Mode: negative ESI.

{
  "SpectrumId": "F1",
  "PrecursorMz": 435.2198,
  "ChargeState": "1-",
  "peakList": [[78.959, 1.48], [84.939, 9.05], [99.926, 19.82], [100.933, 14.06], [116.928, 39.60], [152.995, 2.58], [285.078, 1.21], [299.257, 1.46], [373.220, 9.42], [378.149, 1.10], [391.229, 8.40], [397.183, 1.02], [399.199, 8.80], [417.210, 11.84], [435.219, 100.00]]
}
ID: Losses from the precursor: H2O to 417.210, 2 H2O to 399.199, CO2 to 391.229. Observed at 7.2 min. Energy setting: 30.

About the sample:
Sample origin: Mus musculus
Acquired on: Thermo Orbitrap Exploris 120
Dose: 12 mg/kg
Treatment: sodium fluoride (gavage)
Strain: C57BL/6J
Extract: 80% methanol-water
Material: ileal contents
Time: 8 weeks
Title: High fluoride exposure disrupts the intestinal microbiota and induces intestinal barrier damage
